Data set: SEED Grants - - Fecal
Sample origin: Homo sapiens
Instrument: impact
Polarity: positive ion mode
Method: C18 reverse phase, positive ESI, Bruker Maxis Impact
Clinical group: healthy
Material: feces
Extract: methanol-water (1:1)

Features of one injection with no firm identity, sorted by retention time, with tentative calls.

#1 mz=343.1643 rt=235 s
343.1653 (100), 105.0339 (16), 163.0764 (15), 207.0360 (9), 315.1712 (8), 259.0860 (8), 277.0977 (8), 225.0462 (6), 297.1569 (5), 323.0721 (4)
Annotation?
Ion C17H24N2NaO4+, likely [M+Na]+ of C17H24N2O4; structure open. Another ion of the same compound would help confirm this. (p = 0.86).
Peak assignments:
  343.1653 C17H24N2NaO4+ (precursor)
  315.1712 C16H24N2NaO3+
  297.1569 C16H22N2NaO2+
  163.0764 C10H11O2+
  105.0339 C7H5O+

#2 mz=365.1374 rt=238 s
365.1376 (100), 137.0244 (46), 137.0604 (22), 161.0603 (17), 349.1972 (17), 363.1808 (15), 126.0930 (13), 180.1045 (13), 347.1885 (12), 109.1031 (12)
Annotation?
Fragments with one fitting formula: 126.0930 C7H12NO+. Formula: undetermined. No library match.

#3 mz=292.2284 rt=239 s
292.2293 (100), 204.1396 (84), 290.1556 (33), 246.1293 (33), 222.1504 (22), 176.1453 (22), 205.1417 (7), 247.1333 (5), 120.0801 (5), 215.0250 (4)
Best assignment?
Ion C18H30NO2+, likely [M+H]+ of C18H29NO2; structure open. (p = 0.79).
Peak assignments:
  292.2293 C18H30NO2+ (precursor)
  222.1504 C13H20NO2+
  204.1396 C13H18NO+
  176.1453 C12H18N+

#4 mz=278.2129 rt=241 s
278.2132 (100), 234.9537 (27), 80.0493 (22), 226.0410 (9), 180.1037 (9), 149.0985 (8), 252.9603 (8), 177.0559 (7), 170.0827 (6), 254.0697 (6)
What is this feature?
Best ion formula, uncertain: C17H28NO2+.

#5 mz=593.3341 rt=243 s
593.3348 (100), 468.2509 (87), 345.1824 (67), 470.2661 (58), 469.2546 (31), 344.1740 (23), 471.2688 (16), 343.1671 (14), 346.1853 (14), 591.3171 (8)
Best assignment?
Tentatively Urobilinogen, CCC1=C(C)C(Cc2[nH]c(Cc3[nH]c(CC4NC(=O)C(C)=C4CC)c(C)c3CCC(=O)O)c(CCC(=O)O)c2C)NC1=O (C33H44N4O6, [M+H]+). (p = 0.59).
Peak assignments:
  593.3348 C33H45N4O6+ (precursor)
  470.2661 C26H36N3O5+
  468.2509 C26H34N3O5+
  345.1824 C19H25N2O4+
  344.1740 C19H24N2O4+•
  343.1671 C19H23N2O4+
Ranked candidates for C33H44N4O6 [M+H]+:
  Urobilinogen, CCC1=C(C)C(Cc2[nH]c(Cc3[nH]c(CC4NC(=O)C(C)=C4CC)c(C)c3CCC(=O)O)c(CCC(=O)O)c2C)NC1=O, p=0.59
  CCC=C(C)C(Cc1[nH]c(C=C2N=C(CC3NC(=O)C(C)=C3CC)C(C)=C2CCC(=O)O)c(CCC(=O)O)c1C)NC=O, p=0.04
  CCC1=C(C)C(Cc2[nH]c(Cc3[nH]c(CC4NC(=O)C(CC)=C4C)c(C)c3CCC(=O)O)c(CCC(=O)O)c2C)NC1=O, p=0.04
  not listed, p=0.33

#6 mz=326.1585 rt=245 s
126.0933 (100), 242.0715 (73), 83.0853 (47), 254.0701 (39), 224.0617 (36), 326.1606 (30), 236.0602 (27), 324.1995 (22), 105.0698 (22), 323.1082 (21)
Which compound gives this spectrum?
Fragments with one fitting formula: 83.0853 C6H11+. Formula: undetermined. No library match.

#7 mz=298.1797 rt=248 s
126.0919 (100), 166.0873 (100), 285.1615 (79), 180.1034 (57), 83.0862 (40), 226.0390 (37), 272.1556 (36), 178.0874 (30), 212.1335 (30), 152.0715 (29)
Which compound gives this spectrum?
Fragments with one fitting formula: 83.0862 C6H11+. Formula: undetermined. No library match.

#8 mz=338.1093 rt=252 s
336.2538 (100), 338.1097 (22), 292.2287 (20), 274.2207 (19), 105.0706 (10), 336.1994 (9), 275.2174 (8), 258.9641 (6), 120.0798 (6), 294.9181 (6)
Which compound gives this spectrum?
Fragments with one fitting formula: 105.0706 C8H9+. Formula: undetermined. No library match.

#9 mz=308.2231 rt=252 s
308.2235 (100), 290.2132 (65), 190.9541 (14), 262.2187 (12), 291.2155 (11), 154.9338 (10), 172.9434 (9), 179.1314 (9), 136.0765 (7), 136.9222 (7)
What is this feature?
Ion C18H30NO3+, likely [M+H]+ of C18H29NO3; structure open. (p = 0.77).
Peak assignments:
  308.2235 C18H30NO3+ (precursor)
  290.2132 C18H28NO2+
  262.2187 C17H28NO+
  179.1314 C11H17NO+•
  136.0765 C8H10NO+
Ranked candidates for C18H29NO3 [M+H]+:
  O=C(O)CC1(CN2CC3(CCCCC3)CC2=O)CCCCC1, p=0.21
  not listed, p=0.79

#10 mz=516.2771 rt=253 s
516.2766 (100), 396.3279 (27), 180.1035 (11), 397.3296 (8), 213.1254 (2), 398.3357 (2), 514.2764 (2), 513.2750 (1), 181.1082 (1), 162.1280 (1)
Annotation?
Best ion formula, uncertain: C27H43NNaO5S+. (p = 0.69).
Peak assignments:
  516.2766 C27H43NNaO5S+ (precursor)
  396.3279 C25H43NNaO+
  213.1254 C13H18NaO+
  180.1035 C10H14NO2+

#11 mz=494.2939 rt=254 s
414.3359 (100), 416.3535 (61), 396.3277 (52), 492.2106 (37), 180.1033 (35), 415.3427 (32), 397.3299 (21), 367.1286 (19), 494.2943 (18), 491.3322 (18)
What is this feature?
Best ion formula, uncertain: C27H44NO5S+. A better scan would help confirm this.

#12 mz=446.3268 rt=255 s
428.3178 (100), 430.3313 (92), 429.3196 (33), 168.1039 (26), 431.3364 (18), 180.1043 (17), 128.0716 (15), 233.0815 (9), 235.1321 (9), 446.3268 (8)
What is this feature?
The ion is C27H44NO4+.

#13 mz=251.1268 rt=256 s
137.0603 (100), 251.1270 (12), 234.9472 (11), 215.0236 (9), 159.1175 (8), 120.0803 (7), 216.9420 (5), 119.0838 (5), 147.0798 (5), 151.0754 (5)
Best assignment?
Best ion formula, uncertain: C12H20NaO4+. (p = 0.75).
Peak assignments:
  251.1270 C12H20NaO4+ (precursor)
  159.1175 C12H15+
  151.0754 C9H11O2+
  147.0798 C8H12NaO+
  137.0603 C8H9O2+

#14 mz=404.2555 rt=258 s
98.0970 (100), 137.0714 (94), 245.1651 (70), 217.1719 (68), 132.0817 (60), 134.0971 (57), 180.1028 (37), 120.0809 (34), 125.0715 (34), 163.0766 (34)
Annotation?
Fragments with one fitting formula: 134.0971 C9H12N+, 132.0817 C9H10N+, 120.0809 C8H10N+, 98.0970 C6H12N+. Candidate ion formulas, none certain: C22H34N3O4+ 0.17. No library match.

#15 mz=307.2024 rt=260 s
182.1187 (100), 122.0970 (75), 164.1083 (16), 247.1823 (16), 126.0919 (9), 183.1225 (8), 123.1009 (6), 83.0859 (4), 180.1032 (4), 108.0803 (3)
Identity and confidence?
Best ion formula, uncertain: C17H27N2O3+. (p = 0.51).
Peak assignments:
  247.1823 C15H23N2O+
  182.1187 C10H16NO2+
  180.1032 C10H14NO2+
  164.1083 C10H14NO+
  126.0919 C7H12NO+
  122.0970 C8H12N+
  83.0859 C6H11+

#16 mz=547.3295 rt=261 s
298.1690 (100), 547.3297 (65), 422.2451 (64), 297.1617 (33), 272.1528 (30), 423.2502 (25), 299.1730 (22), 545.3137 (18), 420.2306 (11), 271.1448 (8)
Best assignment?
Best ion formula, uncertain: C32H43N4O4+. A better scan would help confirm this. (p = 0.71).
Peak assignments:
  547.3297 C32H43N4O4+ (precursor)
  422.2451 C25H32N3O3+
  420.2306 C25H30N3O3+
  298.1690 C18H22N2O2+•
  297.1617 C18H21N2O2+
  272.1528 C16H20N2O2+•
  271.1448 C16H19N2O2+

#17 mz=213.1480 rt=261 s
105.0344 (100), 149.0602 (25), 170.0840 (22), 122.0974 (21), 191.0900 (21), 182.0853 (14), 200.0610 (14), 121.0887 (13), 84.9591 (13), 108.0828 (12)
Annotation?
Best ion formula, uncertain: C12H21O3+. A better scan would help confirm this. Some main peaks are unassigned, so the spectrum may be mixed.

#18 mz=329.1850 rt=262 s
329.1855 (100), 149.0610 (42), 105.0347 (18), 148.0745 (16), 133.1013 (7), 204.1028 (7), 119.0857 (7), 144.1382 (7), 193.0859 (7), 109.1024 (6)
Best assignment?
Best ion formula, uncertain: C17H26N2NaO3+. (p = 0.55).
Peak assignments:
  329.1855 C17H26N2NaO3+ (precursor)
  204.1028 C12H14NO2+
  149.0610 C9H9O2+
  148.0745 C7H11NNaO+
  144.1382 C8H18NO+
  133.1013 C10H13+
  119.0857 C9H11+
  109.1024 C8H13+
  105.0347 C7H5O+

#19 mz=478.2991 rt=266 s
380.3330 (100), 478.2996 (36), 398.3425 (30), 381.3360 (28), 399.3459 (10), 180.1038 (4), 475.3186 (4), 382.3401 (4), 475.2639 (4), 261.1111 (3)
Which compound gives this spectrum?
Best ion formula, uncertain: C27H44NO4S+. Class: Steroids and steroid derivatives. (p = 0.63).
Peak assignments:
  478.2996 C27H44NO4S+ (precursor)
  398.3425 C27H44NO+
  380.3330 C27H42N+
  180.1038 C10H14NO2+

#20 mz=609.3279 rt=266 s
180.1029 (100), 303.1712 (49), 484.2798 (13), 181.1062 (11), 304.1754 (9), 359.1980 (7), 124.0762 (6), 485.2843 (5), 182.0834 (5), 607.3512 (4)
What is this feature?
Ion C33H45N4O7+, likely [M+H]+ of C33H44N4O7; structure open. Class: Tetrapyrroles and derivatives. (p = 0.85).
Peak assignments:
  484.2798 C27H38N3O5+
  359.1980 C20H27N2O4+
  303.1712 C17H23N2O3+
  182.0834 C9H12NO3+
  180.1029 C10H14NO2+
  124.0762 C7H10NO+
Ranked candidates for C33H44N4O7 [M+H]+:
  CCC1=C(C)C(Cc2[nH]c(Cc3[nH]c(CC4NC(=O)C(C)=C4CCO)c(C)c3CCC(=O)O)c(CCC(=O)O)c2C)NC1=O, p=0.30
  CC=C1C(=O)NC(Cc2[nH]c(Cc3[nH]c(=CC4NC(=O)C(C)C4CC)c(=CO)c3CCC(=O)O)c(CCC(=O)O)c2C)C1C, p=0.04
  CCC1C(=O)NC(Cc2[nH]c(Cc3[nH]c(C=C4NC(=O)C(C)C4CC)c(C)c3CCC(=O)O)c(CCC(=O)O)c2C)C1=CO, p=0.04
  not listed, p=0.62

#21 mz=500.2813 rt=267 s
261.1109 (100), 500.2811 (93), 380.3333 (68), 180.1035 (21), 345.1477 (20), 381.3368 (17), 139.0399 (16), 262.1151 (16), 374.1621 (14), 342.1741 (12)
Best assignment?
Best ion formula, uncertain: C27H43NNaO4S+. A better scan would help confirm this. (p = 0.71).
Peak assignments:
  500.2811 C27H43NNaO4S+ (precursor)
  380.3333 C25H43NNa+
  261.1109 C13H18NaO4+
  180.1035 C10H14NO2+
  139.0399 C7H7O3+

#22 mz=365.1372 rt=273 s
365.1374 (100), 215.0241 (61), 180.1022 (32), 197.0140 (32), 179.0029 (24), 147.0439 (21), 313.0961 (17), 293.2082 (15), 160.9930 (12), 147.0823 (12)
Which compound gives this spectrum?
Formula: undetermined. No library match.

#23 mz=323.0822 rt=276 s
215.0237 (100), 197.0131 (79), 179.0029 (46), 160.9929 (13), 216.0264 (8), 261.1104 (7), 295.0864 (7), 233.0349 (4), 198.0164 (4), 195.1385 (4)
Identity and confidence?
Likely metal adduct ion. (p = 0.58)

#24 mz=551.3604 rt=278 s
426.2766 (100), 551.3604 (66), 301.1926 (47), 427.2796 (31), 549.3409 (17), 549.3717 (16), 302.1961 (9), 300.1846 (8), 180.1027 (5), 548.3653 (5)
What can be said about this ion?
Best ion formula, uncertain: C32H47N4O4+. (p = 0.50).
Peak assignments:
  551.3604 C32H47N4O4+ (precursor)
  426.2766 C25H36N3O3+
  301.1926 C18H25N2O2+
  180.1027 C10H14NO2+

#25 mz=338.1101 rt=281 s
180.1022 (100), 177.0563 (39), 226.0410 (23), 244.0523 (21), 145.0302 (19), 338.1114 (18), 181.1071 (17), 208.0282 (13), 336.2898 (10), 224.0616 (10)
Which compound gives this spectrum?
Formula: undetermined. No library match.

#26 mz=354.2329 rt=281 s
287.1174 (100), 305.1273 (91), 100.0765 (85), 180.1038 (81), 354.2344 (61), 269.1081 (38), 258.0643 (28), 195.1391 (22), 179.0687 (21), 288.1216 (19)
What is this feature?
Formula: undetermined. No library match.

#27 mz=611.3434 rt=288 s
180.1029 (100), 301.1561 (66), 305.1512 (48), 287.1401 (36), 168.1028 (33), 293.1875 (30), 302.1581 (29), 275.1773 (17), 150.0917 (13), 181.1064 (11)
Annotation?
Best ion formula, uncertain: C33H47N4O7+. A better scan would help confirm this. (p = 0.78).
Peak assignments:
  305.1512 C16H21N2O4+
  301.1561 C17H21N2O3+
  293.1875 C16H25N2O3+
  287.1401 C16H19N2O3+
  275.1773 C16H23N2O2+
  180.1029 C10H14NO2+
  168.1028 C9H14NO2+
  150.0917 C9H12NO+

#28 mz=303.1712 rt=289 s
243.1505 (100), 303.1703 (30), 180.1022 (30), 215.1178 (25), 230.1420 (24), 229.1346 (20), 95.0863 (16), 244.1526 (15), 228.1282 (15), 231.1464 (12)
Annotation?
Best ion formula, uncertain: C17H23N2O3+. (p = 0.53).
Peak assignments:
  303.1703 C17H23N2O3+ (precursor)
  243.1505 C15H19N2O+
  230.1420 C14H18N2O+•
  229.1346 C14H17N2O+
  228.1282 C14H16N2O+•
  215.1178 C13H15N2O+
  180.1022 C10H14NO2+
  95.0863 C7H11+

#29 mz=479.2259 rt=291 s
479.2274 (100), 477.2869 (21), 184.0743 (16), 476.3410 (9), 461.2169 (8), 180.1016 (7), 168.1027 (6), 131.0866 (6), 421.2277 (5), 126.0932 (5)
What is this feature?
Mass differences fit H2O to 461.2169. Fragments with one fitting formula: 131.0866 C10H11+, 126.0932 C7H12NO+. Formula: undetermined. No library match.

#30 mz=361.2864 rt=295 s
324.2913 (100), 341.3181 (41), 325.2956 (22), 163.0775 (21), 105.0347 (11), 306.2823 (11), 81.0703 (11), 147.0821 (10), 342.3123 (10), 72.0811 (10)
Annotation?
The ion is C22H37N2O2+. A better scan would help confirm this. Some main peaks are unassigned, so the spectrum may be mixed.
